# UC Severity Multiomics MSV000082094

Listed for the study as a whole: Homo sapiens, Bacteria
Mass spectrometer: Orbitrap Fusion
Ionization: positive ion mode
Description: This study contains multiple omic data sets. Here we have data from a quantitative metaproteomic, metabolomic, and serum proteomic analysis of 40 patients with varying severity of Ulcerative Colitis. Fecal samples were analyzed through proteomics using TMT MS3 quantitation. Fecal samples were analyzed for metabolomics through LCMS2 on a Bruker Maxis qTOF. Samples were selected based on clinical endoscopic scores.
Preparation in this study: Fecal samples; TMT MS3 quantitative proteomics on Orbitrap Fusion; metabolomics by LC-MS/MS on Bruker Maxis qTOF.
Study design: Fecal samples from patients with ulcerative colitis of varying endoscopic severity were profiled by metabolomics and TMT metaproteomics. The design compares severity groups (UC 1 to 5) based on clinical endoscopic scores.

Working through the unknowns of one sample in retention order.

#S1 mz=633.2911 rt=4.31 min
ms2 = [(124.0746,8,"C7H10NO+"),(125.0796,8),(180.0997,24),(229.1515,9),(247.1078,7,"C13H15N2O3+"),(255.0615,6,"C10H11N2O6+"),(304.1710,6),(325.1563,6,"C24H21O+"),(341.1413,7),(436.1779,12),(449.1909,6),(450.2029,20),(465.2197,18,"C23H33N2O8+"),(491.2201,7),(508.2058,100),(509.2140,61,"C29H33O8+"),(510.2145,33,"C31H30N2O5+•"),(633.2947,31,"C34H41N4O8+ (precursor)")]
Call: Tentative composition C34H41N4O8+. (p = 0.59)

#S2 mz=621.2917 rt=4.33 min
ms2 = [(297.1206,18,"C17H17N2O3+"),(311.1357,21),(313.1511,23),(337.1157,28,"C19H17N2O4+"),(338.1213,17,"C16H20NO7+"),(339.1317,100,"C19H19N2O4+"),(340.1364,22),(373.1729,58),(374.1775,12),(452.2178,17),(462.1978,30),(463.2049,12,"C23H31N2O8+"),(464.2117,23,"C23H32N2O8+•"),(465.2219,11),(466.2277,15,"C23H34N2O8+•"),(478.1953,18,"C26H28N3O6+"),(603.2803,30,"C33H39N4O7+ loss of H2O"),(604.2788,15)]
Call: Likely formula C33H40N4O8 ([M+H]+, ion C33H41N4O8+). Class: Tetrapyrroles and derivatives. A better scan would help confirm this. (p = 0.88)

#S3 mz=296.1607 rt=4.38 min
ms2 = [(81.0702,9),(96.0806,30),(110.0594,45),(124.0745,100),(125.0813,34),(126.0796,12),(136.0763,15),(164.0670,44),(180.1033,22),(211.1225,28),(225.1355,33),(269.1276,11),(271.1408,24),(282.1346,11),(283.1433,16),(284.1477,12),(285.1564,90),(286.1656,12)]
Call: By mass alone: 136.0763 C8H10NO+, 96.0806 C6H10N+, 81.0702 C6H9+.

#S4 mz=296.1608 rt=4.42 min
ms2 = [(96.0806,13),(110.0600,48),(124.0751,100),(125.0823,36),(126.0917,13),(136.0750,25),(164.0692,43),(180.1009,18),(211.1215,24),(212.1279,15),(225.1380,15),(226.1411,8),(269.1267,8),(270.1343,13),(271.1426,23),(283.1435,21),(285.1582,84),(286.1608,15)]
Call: By mass alone: 126.0917 C7H12NO+, 96.0806 C6H10N+.

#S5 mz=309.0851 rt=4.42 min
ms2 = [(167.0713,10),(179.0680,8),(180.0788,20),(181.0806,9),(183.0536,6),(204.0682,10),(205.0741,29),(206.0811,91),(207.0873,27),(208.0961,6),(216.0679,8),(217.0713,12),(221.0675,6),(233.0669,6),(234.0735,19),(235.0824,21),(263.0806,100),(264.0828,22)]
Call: [M+H]+ of C17H12N2O4, probably Flazin, O=C(O)c1cc2c([nH]c3ccccc32)c(-c2ccc(CO)o2)n1.

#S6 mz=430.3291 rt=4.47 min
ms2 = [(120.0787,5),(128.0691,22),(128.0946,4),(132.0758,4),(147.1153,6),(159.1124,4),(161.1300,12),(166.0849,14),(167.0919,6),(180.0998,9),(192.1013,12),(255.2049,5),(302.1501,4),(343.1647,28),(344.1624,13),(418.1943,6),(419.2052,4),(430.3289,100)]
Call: Tentative composition C27H44NO3+.

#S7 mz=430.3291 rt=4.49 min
ms2 = [(100.0760,5,"C5H10NO+"),(107.0864,2),(128.0705,44,"C6H10NO2+"),(129.0737,4),(140.1069,3,"C8H14NO+"),(147.1144,2),(156.0991,4),(159.1164,2,"C12H15+"),(161.1319,10,"C12H17+"),(162.1339,2),(166.0862,5,"C9H12NO2+"),(180.1023,2,"C10H14NO2+"),(255.2080,6,"C19H27+"),(273.2192,7,"C19H29O+"),(274.2246,2),(343.1613,8),(344.1676,3),(430.3299,100,"C27H44NO3+ (precursor)")]
Call: Likely formula C27H43NO3 ([M+H]+, ion C27H44NO3+). Class: Steroids and steroid derivatives. (p = 0.83)

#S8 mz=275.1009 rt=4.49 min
ms2 = [(94.0606,15),(122.0593,31,"C7H8NO+"),(143.0742,15),(158.0844,12,"C10H10N2+•"),(173.0655,13),(173.1066,31,"C11H13N2+"),(186.0800,50),(200.0539,18),(201.0643,12,"C11H9N2O2+ loss of C3H6O2"),(201.1002,38,"C12H13N2O+ loss of C2H2O3"),(211.0858,13,"C13H11N2O+ loss of CH2O2 + H2O"),(213.0990,30),(214.0726,15,"C12H10N2O2+•"),(229.0964,100,"C13H13N2O2+ loss of CH2O2"),(230.0963,17),(257.0898,52,"C14H13N2O3+ loss of H2O"),(258.0944,17),(275.0991,18,"C14H15N2O4+ (precursor)")]
Call: Likely formula C14H14N2O4 ([M+H]+, ion C14H15N2O4+). (p = 0.87)

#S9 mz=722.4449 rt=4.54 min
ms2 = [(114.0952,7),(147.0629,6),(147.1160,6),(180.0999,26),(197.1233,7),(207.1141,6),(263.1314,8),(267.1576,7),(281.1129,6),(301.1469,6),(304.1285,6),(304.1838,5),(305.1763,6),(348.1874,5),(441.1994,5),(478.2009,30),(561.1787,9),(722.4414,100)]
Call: By mass alone: 147.1160 C11H15+.

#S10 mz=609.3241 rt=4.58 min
ms2 = [(124.0747,5,"C7H10NO+"),(154.0475,4),(180.1001,100),(181.0990,12),(187.0719,3),(249.0959,5),(273.2166,4),(301.1537,22,"C17H21N2O3+"),(302.1534,7,"C21H20NO+"),(303.1673,34),(304.1676,4),(307.1788,3),(317.1453,13,"C12H21N4O6+"),(318.1495,4),(343.1571,7,"C14H23N4O6+"),(428.2769,3),(482.2276,4),(527.2108,4)]
Call: Likely formula C33H44N4O7 ([M+H]+, ion C33H45N4O7+). Class: Tetrapyrroles and derivatives. (p = 0.78).
Possible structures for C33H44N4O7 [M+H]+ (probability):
CCC1=C(C)C(Cc2[nH]c(Cc3[nH]c(CC4NC(=O)C(C)=C4CCO)c(C)c3CCC(=O)O)c(CCC(=O)O)c2C)NC1=O, p=0.30
CC=C1C(=O)NC(Cc2[nH]c(Cc3[nH]c(=CC4NC(=O)C(C)C4CC)c(=CO)c3CCC(=O)O)c(CCC(=O)O)c2C)C1C, p=0.04
CCC1C(=O)NC(Cc2[nH]c(Cc3[nH]c(C=C4NC(=O)C(C)C4CC)c(C)c3CCC(=O)O)c(CCC(=O)O)c2C)C1=CO, p=0.04
something else, p=0.62

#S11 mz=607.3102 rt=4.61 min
ms2 = [(124.0755,9,"C7H10NO+"),(164.0660,3),(180.1018,100,"C10H14NO2+"),(181.1062,8),(182.0806,5,"C9H12NO3+"),(232.0945,3),(247.1482,4),(257.1670,4),(301.1562,20,"C22H21O+"),(302.1587,4),(303.1713,37),(304.1738,6),(315.1340,5,"C17H19N2O4+"),(317.1489,7,"C17H21N2O4+"),(330.0999,3),(343.1594,3),(359.1570,3),(482.2375,3)]
Call: Likely formula C33H42N4O7 ([M+H]+, ion C33H43N4O7+). (p = 0.86)

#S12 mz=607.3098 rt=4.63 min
ms2 = [(96.0819,2),(124.0768,3),(164.0703,2),(180.1011,100,"C10H14NO2+"),(181.1046,10),(182.0810,5,"C9H12NO3+"),(301.1517,21),(302.1528,2),(303.1693,45,"C17H23N2O3+"),(304.1728,7),(317.1477,5,"C17H21N2O4+"),(343.1584,2),(347.1579,5,"C18H23N2O5+"),(464.2155,2),(482.2215,2),(483.2339,2),(484.1376,2)]
Call: Likely formula C33H42N4O7 ([M+H]+, ion C33H43N4O7+). Class: Tetrapyrroles and derivatives. (p = 0.87)

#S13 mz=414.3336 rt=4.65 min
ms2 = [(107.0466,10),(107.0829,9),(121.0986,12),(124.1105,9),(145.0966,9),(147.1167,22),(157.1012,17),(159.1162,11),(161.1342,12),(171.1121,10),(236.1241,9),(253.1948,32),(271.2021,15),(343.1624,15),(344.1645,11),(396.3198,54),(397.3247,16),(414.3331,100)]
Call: The ion is C27H44NO2+.

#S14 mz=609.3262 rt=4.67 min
ms2 = [(124.0753,6,"C7H10NO+"),(180.1001,100,"C10H14NO2+"),(181.1041,14),(182.0800,5,"C9H12NO3+"),(301.1533,6,"C17H21N2O3+"),(303.1663,37),(304.1713,7),(317.1476,3),(484.2440,3)]
Call: Likely formula C33H44N4O7 ([M+H]+, ion C33H45N4O7+). (p = 0.87).
Possible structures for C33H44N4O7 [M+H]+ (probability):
CCC1=C(C)C(Cc2[nH]c(Cc3[nH]c(CC4NC(=O)C(C)=C4CCO)c(C)c3CCC(=O)O)c(CCC(=O)O)c2C)NC1=O, p=0.30
CC=C1C(=O)NC(Cc2[nH]c(Cc3[nH]c(=CC4NC(=O)C(C)C4CC)c(=CO)c3CCC(=O)O)c(CCC(=O)O)c2C)C1C, p=0.04
CCC1C(=O)NC(Cc2[nH]c(Cc3[nH]c(C=C4NC(=O)C(C)C4CC)c(C)c3CCC(=O)O)c(CCC(=O)O)c2C)C1=CO, p=0.04
something else, p=0.62

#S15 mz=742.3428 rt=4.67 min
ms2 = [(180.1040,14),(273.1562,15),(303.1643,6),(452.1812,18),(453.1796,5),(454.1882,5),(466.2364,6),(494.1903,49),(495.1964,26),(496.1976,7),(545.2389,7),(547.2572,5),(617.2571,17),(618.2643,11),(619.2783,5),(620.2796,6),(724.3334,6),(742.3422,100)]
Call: Precursor loses H2O to 724.3334. Formula candidates: C45H48N3O7+, score 0.38.

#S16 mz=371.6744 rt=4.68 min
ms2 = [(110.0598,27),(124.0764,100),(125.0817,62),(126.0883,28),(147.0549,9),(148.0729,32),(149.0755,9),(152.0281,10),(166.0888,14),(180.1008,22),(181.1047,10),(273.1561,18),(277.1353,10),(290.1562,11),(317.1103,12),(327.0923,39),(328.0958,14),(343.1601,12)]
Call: By mass alone: 124.0764 C7H10NO+.

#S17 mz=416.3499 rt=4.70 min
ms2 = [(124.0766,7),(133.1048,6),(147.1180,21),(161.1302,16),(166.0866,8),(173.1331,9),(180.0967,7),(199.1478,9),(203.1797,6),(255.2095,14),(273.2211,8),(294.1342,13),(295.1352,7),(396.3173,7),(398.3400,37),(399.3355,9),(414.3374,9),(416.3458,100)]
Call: Precursor loses H2O to 398.3400.

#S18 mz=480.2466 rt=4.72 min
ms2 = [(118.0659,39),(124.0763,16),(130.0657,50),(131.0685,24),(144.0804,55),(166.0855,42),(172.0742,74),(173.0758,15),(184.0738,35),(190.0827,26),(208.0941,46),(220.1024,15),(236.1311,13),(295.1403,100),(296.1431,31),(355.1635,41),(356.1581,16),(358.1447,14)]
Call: By mass alone: 144.0804 C10H10N+, 130.0657 C9H8N+, 124.0763 C7H10NO+.

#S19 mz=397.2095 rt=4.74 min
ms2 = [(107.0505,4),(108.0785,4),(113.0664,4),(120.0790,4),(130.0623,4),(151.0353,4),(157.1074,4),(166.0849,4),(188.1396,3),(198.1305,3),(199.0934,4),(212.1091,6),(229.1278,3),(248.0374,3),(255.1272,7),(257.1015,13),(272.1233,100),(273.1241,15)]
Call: Tentative composition C23H29N2O4+. A better scan would help confirm this. Some main peaks are unassigned, so the spectrum may be mixed.

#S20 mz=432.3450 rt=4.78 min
ms2 = [(84.0781,5),(100.0780,6),(107.0871,5),(112.0756,27,"C6H10NO+"),(119.0843,5,"C9H11+"),(131.0842,4),(136.0746,4),(147.1202,7),(161.1301,21),(173.1360,4),(210.1257,7,"C15H16N+"),(255.2083,11,"C19H27+"),(273.2184,10,"C19H29O+"),(301.1461,4),(414.3329,100,"C27H44NO2+ loss of H2O"),(415.3393,32),(416.3390,4),(430.3286,14)]
Call: Tentatively CC1CNC2C(C)C3C(CC4C5CCC6CC(O)CCC6(C)C5CCC43C)OC2(O)C1 or a related isomer (C27H45NO3, [M+H]+). (p = 0.50).
Possible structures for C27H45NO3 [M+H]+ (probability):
CC1CNC2C(C)C3C(CC4C5CCC6CC(O)CCC6(C)C5CCC43C)OC2(O)C1, p=0.35
CC1CNC2(CC1O)OC1CC3C4CCC5CC(O)CCC5(C)C4CCC3(C)C1C2C, p=0.06
Peimine, CC1CCC2N(C1)CC1C3CC4C(CC(O)C5CC(O)CCC54C)C3CCC1C2(C)O, p=0.03
something else, p=0.56

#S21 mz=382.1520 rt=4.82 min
ms2 = [(114.0577,8),(130.0823,7),(133.1002,6,"C10H13+"),(149.0563,4,"C4H9N2O4+"),(150.0937,5,"C6H16NOS+"),(152.0532,5),(166.0844,9),(182.0482,100),(182.1819,5),(183.0512,17),(184.0445,6,"C5H6N5O3+"),(189.1606,10),(194.0491,31,"C7H8N5S+"),(207.1097,5),(224.0589,5,"C8H10N5OS+"),(250.1082,33),(303.1643,6),(343.1601,7)]
Call: Likely formula C16H23N5O4S ([M+H]+, ion C16H24N5O4S+). (p = 0.74).
Possible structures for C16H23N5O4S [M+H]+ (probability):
CSc1nc(NCC=C(C)C)c2ncn(C3OC(CO)C(O)C3O)c2n1, p=0.43
C=C(C)CCNc1nc(SC)nc2c1ncn2C1OC(CO)C(O)C1O, p=0.05
something else, p=0.52

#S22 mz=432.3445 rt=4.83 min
ms2 = [(84.0816,3),(112.0763,37,"C6H10NO+"),(124.1114,2),(140.1053,3),(142.1245,3),(146.0257,2),(147.1144,3),(161.1309,9,"C12H17+"),(166.0828,2),(255.2098,6,"C19H27+"),(273.2191,9,"C19H29O+"),(274.2230,3),(414.3326,100,"C27H44NO2+ loss of H2O"),(415.3372,29),(416.3459,3)]
Call: Tentatively CC1CNC2C(C)C3C(CC4C5CCC6CC(O)CCC6(C)C5CCC43C)OC2(O)C1 or a related isomer (C27H45NO3, [M+H]+). (p = 0.51).
Possible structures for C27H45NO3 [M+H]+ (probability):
CC1CNC2C(C)C3C(CC4C5CCC6CC(O)CCC6(C)C5CCC43C)OC2(O)C1, p=0.35
CC1CNC2(CC1O)OC1CC3C4CCC5CC(O)CCC5(C)C4CCC3(C)C1C2C, p=0.06
Peimine, CC1CCC2N(C1)CC1C3CC4C(CC(O)C5CC(O)CCC54C)C3CCC1C2(C)O, p=0.03
something else, p=0.56

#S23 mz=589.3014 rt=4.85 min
ms2 = [(299.1385,12,"C17H19N2O3+"),(333.1806,8,"C18H25N2O4+"),(343.1639,33,"C19H23N2O4+"),(344.1673,6),(346.1905,17,"C22H24N3O+"),(348.2055,27,"C22H26N3O+"),(349.2074,7),(392.1947,14,"C23H26N3O3+"),(405.2003,9,"C21H29N2O6+"),(406.2107,21,"C24H28N3O3+"),(421.2327,25),(422.2365,6),(447.2168,9,"C28H31O5+"),(464.2160,100,"C26H30N3O5+"),(465.2230,83,"C28H33O6+"),(466.2307,51,"C26H32N3O5+"),(467.2340,13),(589.3019,14,"C33H41N4O6+ (precursor)")]
Call: Likely formula C33H40N4O6 ([M+H]+, ion C33H41N4O6+). Class: Tetrapyrroles and derivatives. (p = 0.87).
Possible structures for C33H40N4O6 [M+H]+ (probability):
CC=C1C(=CC2=NC(=Cc3[nH]c(CC4NC(=O)C(CC)=C4C)c(C)c3CCC(=O)O)C(CCC(=O)O)=C2C)NC(=O)C1C (in silico), p=0.13
something else, p=0.87

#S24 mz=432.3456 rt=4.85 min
ms2 = [(107.0864,4),(112.0753,29,"C6H10NO+"),(113.0790,4),(116.0743,4),(140.1051,5),(144.0434,4),(161.1316,6,"C12H17+"),(180.0998,4),(227.1752,3),(255.2095,5,"C19H27+"),(273.2225,8),(290.1208,3),(290.1465,3),(295.2058,3),(343.1674,3),(414.3343,100,"C27H44NO2+ loss of H2O"),(415.3392,32),(416.3403,6)]
Call: The ion is C27H46NO3+. A better scan would help confirm this. (p = 0.95)

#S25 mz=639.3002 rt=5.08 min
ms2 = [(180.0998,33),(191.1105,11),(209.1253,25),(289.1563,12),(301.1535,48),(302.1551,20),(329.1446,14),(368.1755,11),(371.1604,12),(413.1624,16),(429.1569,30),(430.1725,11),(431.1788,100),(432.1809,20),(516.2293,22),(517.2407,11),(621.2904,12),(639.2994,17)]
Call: Precursor loses H2O to 621.2904. Formula candidates: C33H43N4O9+, score 0.09.
